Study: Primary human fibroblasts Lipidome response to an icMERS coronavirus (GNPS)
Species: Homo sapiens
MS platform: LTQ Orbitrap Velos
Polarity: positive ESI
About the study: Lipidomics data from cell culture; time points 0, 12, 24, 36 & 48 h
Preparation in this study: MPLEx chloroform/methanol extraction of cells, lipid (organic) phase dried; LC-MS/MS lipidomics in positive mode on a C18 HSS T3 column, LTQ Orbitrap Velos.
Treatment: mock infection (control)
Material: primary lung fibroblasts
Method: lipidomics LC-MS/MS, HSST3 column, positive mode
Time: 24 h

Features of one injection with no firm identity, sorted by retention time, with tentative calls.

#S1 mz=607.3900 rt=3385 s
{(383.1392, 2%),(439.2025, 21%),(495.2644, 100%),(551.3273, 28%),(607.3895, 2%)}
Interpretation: Ion C38H56O4P+, likely [M+H]+ of C38H55O4P; structure open. Estimated probability 0.88.
Ranked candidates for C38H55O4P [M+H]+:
16% CC(C)(C)c1ccc(OP(=O)(Oc2ccc(C(C)(C)C)cc2C(C)(C)C)Oc2ccc(C(C)(C)C)cc2C(C)(C)C)cc1 (in silico)
4% (2-tert-butylphenyl) bis(2,4-ditert-butylphenyl) phosphate, CC(C)(C)c1ccc(OP(=O)(Oc2ccccc2C(C)(C)C)Oc2ccc(C(C)(C)C)cc2C(C)(C)C)c(C(C)(C)C)c1
80% other
Peaks:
m/z 439.2025 C26H32O4P+
m/z 495.2644 C30H40O4P+
m/z 551.3273 C34H48O4P+ (loss of C4H8)
m/z 607.3895 C38H56O4P+ (precursor)

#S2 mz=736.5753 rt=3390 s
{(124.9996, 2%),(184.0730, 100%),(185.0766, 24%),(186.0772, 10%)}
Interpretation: Tentatively the lipid PC O-32:0;O (C40H82NO8P, [M+H]+). A better scan would help confirm this. Estimated probability 0.61.
Peaks:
m/z 184.0730 C5H15NO4P+

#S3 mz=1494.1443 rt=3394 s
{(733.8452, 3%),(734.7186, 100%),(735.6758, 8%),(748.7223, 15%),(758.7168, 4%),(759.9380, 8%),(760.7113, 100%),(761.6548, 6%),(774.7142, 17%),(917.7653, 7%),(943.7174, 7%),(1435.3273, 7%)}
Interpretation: Tentative composition C80H164N2NaO16P2+. Another ion of the same compound would help confirm this. Much of the strong signal is not assigned to this ion.

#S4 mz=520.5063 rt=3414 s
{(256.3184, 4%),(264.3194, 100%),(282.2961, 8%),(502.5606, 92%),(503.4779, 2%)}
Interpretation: The ion is C34H66NO2+. A better scan would help confirm this. Much of the strong signal is not assigned to this ion.

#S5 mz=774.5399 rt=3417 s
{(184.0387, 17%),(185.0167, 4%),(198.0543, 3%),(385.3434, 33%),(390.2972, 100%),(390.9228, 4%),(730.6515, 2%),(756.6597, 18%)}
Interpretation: The ion is C45H77NO7P+. A better scan would help confirm this.

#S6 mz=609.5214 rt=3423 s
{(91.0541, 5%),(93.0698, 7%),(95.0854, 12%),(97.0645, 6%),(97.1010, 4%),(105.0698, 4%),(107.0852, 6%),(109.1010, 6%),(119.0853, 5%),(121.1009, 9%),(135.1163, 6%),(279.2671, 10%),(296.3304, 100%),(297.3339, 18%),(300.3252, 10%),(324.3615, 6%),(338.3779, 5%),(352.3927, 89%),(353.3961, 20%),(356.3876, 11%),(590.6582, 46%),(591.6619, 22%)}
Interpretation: Tentative composition C41H69O3+. Another ion of the same compound would help confirm this.

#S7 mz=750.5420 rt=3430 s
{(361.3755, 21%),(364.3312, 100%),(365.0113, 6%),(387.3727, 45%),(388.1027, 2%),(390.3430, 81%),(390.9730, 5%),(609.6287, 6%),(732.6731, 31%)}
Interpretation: The ion is C43H77NO7P+. A better scan would help confirm this. Estimated probability 0.98.

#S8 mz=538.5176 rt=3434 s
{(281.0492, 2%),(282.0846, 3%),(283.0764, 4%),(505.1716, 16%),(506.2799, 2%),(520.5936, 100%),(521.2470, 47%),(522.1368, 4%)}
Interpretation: Tentative composition C34H68NO3+. A better scan would help confirm this. Much of the strong signal is not assigned to this ion.

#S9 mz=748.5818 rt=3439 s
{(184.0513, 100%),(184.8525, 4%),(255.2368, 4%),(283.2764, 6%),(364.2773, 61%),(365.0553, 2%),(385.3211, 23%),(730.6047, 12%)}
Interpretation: Tentative composition C41H83NO8P+. A better scan would help confirm this. Estimated probability 0.67.

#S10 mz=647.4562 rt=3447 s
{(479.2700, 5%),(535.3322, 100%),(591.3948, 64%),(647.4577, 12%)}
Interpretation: Likely Irgafos 168, CC(C)(C)c1ccc(OP(Oc2ccc(C(C)(C)C)cc2C(C)(C)C)Oc2ccc(C(C)(C)C)cc2C(C)(C)C)c(C(C)(C)C)c1 or a close isomer (C42H63O3P, [M+H]+). Class: Benzene and substituted derivatives. Estimated probability 0.72.
Ranked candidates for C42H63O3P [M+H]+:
41% Irgafos 168, CC(C)(C)c1ccc(OP(Oc2ccc(C(C)(C)C)cc2C(C)(C)C)Oc2ccc(C(C)(C)C)cc2C(C)(C)C)c(C(C)(C)C)c1
59% other
Peaks:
m/z 479.2700 C30H40O3P+
m/z 535.3322 C34H48O3P+
m/z 591.3948 C38H56O3P+ (loss of C4H8)
m/z 647.4577 C42H64O3P+ (precursor)

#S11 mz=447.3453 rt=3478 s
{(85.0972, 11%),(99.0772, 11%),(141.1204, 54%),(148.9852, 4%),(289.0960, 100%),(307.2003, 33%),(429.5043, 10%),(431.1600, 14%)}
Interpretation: Tentative composition C28H47O4+. A better scan would help confirm this. Much of the strong signal is not assigned to this ion.

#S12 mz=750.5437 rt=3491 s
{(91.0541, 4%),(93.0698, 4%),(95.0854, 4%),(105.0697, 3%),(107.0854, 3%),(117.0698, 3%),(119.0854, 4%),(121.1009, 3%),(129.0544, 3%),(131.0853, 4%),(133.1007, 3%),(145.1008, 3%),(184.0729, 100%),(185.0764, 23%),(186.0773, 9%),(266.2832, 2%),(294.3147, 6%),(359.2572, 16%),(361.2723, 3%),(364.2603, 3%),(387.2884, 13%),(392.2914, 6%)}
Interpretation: Tentative composition C43H77NO7P+. Estimated probability 0.82.
Peaks:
m/z 184.0729 C5H15NO4P+
m/z 294.3147 C20H40N+
m/z 359.2572 C23H35O3+
m/z 387.2884 C25H39O3+

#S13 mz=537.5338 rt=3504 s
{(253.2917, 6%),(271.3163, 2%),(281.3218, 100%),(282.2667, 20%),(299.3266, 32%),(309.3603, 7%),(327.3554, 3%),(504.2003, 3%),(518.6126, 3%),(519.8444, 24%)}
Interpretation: Tentatively N-[2-(hexadecanoylamino)ethyl]hexadecanamide, CCCCCCCCCCCCCCCC(=O)NCCNC(=O)CCCCCCCCCCCCCCC or a related isomer (C34H68N2O2, [M+H]+). Class: Fatty Acyls. A better scan would help confirm this. Estimated probability 0.52.
Ranked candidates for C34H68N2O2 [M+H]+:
52% N-[2-(hexadecanoylamino)ethyl]hexadecanamide, CCCCCCCCCCCCCCCC(=O)NCCNC(=O)CCCCCCCCCCCCCCC
4% CCCCCCCCCCCCCCCCCC(=O)NCCNC(=O)CCCCCCCCCCCCC (in silico)
44% other
Peaks:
m/z 281.3218 C20H41+

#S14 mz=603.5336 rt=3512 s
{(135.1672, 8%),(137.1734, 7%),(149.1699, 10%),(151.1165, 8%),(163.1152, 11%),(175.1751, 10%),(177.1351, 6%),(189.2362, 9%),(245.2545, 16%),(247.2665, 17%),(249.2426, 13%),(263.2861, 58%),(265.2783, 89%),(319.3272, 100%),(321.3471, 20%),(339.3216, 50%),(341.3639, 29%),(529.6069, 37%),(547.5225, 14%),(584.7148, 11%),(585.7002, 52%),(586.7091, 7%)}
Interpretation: Tentative composition C39H71O4+.

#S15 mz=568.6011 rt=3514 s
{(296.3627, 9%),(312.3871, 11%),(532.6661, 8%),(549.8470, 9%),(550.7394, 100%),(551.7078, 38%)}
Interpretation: The ion is C37H78NO2+. A better scan would help confirm this.
